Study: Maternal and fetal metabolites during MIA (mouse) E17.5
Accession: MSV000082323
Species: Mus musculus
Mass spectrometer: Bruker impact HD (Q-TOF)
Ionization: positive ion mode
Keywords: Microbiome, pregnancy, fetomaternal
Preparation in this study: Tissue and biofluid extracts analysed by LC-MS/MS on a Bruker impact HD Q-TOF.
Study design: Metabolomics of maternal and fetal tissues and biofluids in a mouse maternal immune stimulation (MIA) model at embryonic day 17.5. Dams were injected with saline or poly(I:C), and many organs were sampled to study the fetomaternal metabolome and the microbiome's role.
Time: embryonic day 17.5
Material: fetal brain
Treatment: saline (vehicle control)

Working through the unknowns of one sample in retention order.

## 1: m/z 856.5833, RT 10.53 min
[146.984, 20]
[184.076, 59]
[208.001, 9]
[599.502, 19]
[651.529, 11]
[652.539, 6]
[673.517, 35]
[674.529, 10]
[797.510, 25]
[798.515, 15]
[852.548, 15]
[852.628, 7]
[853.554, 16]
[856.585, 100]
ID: Ion formula probably C48H84NNaO8P+.
Annotated peaks: 146.984 C4H4O4P+ | 797.510 C45H75NaO8P+ loss of C3H9N | 798.515 C44H74NNaO8P+ loss of C4H10 | 856.585 C48H84NNaO8P+ (precursor)

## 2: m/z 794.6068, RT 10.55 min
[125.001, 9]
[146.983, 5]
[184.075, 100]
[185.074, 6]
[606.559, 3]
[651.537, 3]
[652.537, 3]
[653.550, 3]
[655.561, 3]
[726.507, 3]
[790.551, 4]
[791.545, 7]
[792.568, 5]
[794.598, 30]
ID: Likely the lipid PC O-38:5 (C46H84NO7P, [M+H]+).
Annotated peaks: 125.001 C2H6O4P+ | 184.075 C5H15NO4P+

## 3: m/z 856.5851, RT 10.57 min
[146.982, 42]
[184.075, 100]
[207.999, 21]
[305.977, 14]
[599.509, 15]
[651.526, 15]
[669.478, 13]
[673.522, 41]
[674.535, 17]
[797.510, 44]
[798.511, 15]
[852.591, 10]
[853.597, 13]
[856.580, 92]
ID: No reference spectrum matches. Formula: undetermined. Neutral losses: C3H9N to 797.510.

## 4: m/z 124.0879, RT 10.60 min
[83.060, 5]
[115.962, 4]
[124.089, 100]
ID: Ion formula probably C6H10N3+.
Annotated peaks: 83.060 C4H7N2+ loss of C2H3N | 124.089 C6H10N3+ (precursor)

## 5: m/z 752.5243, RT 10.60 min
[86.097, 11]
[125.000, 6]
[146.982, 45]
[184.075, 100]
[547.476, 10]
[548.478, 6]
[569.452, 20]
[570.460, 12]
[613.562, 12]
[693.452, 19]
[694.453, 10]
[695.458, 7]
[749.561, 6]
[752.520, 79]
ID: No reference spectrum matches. Formula: undetermined. Neutral losses: C3H9N to 693.452. Low-mass fragments fit 86.097 C5H12N+.

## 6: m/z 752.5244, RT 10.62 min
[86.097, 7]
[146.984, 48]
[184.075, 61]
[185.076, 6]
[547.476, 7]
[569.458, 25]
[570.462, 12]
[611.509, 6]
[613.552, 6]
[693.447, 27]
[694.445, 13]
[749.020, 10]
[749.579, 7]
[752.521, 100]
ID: Ion formula probably C42H75NO8P+.
Annotated peaks: 86.097 C5H12N+ | 184.075 C5H15NO4P+ | 547.476 C35H63O4+ | 611.509 C40H67O4+ loss of C2H8NO4P | 694.445 C38H65NO8P+ loss of C4H10

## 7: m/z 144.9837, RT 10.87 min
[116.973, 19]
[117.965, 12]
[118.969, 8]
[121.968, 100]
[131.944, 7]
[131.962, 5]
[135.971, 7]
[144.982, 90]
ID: Likely inorganic or metal-containing ion. A better scan would help confirm this.

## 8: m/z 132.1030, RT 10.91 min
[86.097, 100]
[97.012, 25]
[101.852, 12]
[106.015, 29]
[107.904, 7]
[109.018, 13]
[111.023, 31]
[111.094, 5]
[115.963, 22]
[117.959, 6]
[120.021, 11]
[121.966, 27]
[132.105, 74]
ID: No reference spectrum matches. Formula: undetermined. Neutral losses: CH2O2 to 86.097. Low-mass fragments fit 86.097 C5H12N+.

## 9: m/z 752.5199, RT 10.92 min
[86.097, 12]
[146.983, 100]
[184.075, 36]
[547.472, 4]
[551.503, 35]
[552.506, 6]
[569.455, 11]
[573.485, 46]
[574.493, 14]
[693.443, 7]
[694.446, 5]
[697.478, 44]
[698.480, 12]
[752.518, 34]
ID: Tentatively the lipid PC 32:2 (C40H76NO8P, [M+Na]+).
Annotated peaks: 86.097 C5H12N+ | 146.983 C2H5NaO4P+ | 694.446 C36H66NNaO8P+ loss of C4H10 | 697.478 C37H71NaO8P+ loss of C3H5N | 752.518 C40H76NNaO8P+ (precursor)

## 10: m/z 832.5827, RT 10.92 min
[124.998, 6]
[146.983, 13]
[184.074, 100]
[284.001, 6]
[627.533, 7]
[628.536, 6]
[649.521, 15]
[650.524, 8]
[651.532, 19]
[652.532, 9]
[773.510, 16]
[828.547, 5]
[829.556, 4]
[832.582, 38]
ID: Ion formula probably C46H84NNaO8P+. Likely class: Glycerophospholipids.
Annotated peaks: 146.983 C2H5NaO4P+ | 773.510 C43H75NaO8P+ loss of C3H9N | 832.582 C46H84NNaO8P+ (precursor)

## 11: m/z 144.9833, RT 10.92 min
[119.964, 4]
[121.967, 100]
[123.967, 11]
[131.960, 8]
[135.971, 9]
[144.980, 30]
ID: Likely inorganic or metal-containing ion. A better scan would help confirm this.

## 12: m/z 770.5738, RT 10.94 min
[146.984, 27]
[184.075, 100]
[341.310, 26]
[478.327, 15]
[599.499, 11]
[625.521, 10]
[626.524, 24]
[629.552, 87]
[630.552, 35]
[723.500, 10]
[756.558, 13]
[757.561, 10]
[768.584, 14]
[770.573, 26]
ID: Ion formula probably C43H81NO8P+.
Annotated peaks: 146.984 C4H4O4P+ | 184.075 C5H15NO4P+ | 629.552 C41H73O4+ loss of C2H8NO4P | 630.552 C40H72NO4+ loss of C3H9O4P | 756.558 C42H79NO8P+ loss of CH2 | 770.573 C43H81NO8P+ (precursor)

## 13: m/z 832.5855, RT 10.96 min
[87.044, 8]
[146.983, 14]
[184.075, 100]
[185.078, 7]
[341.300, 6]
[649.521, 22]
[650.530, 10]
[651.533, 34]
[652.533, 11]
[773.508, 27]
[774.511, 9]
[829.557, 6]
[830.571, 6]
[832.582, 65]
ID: Ion formula probably C46H84NNaO8P+.
Annotated peaks: 87.044 C4H7O2+ | 146.983 C2H5NaO4P+ | 773.508 C43H75NaO8P+ loss of C3H9N | 832.582 C46H84NNaO8P+ (precursor)

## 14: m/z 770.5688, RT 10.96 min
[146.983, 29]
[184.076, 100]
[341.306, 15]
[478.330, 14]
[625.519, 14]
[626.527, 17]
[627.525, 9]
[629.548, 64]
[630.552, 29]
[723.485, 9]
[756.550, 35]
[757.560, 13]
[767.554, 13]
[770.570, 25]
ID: Ion formula probably C43H81NO8P+.
Annotated peaks: 341.306 C21H41O3+ | 478.330 C24H49NO6P+ | 626.527 C37H73NO4P+ loss of C6H8O4 | 770.570 C43H81NO8P+ (precursor)

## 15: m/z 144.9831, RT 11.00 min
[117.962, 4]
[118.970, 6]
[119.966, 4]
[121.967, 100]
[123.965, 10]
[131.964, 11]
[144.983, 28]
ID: Ion formula probably C5H2N2NaS+. A better scan would help confirm this. Some main peaks are unassigned, so the spectrum may be mixed.

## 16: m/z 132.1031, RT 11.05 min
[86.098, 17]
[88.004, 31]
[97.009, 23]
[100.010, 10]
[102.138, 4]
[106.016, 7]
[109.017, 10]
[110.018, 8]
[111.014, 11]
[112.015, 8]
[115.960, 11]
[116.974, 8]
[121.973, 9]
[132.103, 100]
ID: Composition C6H14NO2+; not identified further.

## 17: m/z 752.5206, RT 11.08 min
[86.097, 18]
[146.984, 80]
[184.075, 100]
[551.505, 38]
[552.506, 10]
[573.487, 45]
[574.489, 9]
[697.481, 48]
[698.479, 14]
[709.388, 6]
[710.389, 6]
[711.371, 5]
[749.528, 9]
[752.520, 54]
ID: Ion formula probably C40H76NNaO8P+.
Annotated peaks: 86.097 C5H12N+ | 146.984 C2H5NaO4P+ | 752.520 C40H76NNaO8P+ (precursor)

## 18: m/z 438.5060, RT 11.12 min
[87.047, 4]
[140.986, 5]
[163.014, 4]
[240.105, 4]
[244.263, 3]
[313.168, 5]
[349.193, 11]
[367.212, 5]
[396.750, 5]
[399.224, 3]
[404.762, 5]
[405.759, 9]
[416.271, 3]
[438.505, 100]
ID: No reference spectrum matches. Formula: undetermined.

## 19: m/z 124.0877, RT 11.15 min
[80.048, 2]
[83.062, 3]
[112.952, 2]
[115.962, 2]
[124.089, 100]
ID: Ion formula probably C6H10N3+.

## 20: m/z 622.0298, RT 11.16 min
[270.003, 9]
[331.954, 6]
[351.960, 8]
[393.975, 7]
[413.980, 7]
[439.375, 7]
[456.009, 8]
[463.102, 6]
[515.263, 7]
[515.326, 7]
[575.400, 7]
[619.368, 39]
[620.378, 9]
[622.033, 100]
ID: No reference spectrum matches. Formula: undetermined.

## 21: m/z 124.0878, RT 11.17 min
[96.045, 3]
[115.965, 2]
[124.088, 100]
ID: Ion formula probably C6H10N3+. A better scan would help confirm this.

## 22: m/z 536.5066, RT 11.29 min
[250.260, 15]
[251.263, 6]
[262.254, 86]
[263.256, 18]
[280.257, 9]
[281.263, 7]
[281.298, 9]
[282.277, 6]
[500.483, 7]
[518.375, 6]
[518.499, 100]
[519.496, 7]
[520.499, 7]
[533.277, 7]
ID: Likely formula C34H65NO3 ([M+H]+, ion C34H66NO3+). A better scan would help confirm this.
Annotated peaks: 262.254 C18H32N+ | 500.483 C34H62NO+ loss of 2 H2O | 518.499 C34H64NO2+ loss of H2O

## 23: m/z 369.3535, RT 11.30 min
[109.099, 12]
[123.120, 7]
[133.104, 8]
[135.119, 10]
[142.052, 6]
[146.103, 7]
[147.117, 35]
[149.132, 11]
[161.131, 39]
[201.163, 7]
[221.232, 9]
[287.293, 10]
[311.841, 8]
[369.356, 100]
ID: Ion formula probably C27H45+.

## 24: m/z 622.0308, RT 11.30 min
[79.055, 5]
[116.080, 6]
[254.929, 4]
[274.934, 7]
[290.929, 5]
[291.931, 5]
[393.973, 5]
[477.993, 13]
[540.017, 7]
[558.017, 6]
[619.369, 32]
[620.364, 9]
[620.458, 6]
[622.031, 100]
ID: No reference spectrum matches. Formula: undetermined. Neutral losses: CH2O2 + H2O to 558.017. Low-mass fragments fit 79.055 C6H7+.

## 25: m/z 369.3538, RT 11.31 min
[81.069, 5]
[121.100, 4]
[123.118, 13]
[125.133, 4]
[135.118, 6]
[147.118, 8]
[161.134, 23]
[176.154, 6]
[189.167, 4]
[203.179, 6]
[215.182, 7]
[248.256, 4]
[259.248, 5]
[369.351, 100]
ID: Ion formula probably C27H45+.

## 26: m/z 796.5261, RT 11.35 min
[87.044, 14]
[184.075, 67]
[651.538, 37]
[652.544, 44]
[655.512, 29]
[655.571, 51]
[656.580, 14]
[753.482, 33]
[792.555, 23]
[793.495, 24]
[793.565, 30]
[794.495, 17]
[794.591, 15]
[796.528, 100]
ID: Ion formula probably C45H76NNaO7P+. Likely class: Glycerophospholipids. This ion alone may not settle the call.
Annotated peaks: 87.044 C4H7O2+ | 656.580 C44H75NNaO+ loss of CHO6P | 753.482 C43H71NaO7P+ loss of C2H5N | 796.528 C45H76NNaO7P+ (precursor)

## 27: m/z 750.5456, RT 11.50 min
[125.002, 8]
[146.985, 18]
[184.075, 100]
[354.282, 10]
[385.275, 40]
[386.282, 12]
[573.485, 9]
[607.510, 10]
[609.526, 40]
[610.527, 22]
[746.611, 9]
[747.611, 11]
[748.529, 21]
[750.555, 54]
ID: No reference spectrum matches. Formula: undetermined. Neutral losses: C2H8NO4P to 609.526.

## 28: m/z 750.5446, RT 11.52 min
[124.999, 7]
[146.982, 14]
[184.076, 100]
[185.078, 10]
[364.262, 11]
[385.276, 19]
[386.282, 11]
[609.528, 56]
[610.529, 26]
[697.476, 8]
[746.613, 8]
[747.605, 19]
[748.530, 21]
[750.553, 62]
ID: Ion formula probably C43H77NO7P+.
Annotated peaks: 124.999 C2H6O4P+ | 364.262 C18H39NO4P+ | 386.282 C21H41NO3P+ | 609.528 C41H69O3+ loss of C2H8NO4P | 750.553 C43H77NO7P+ (precursor)

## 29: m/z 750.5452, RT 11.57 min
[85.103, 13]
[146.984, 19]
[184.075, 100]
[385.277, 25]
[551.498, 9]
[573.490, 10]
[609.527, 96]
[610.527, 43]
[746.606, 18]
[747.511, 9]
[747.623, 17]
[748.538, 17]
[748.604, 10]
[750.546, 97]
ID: Ion formula probably C43H77NO7P+. Likely class: Glycerophospholipids.
Annotated peaks: 146.984 C4H4O4P+ | 184.075 C5H15NO4P+ | 385.277 C25H37O3+ | 573.490 C37H65O4+ loss of C6H12NO3P | 609.527 C41H69O3+ loss of C2H8NO4P | 750.546 C43H77NO7P+ (precursor)
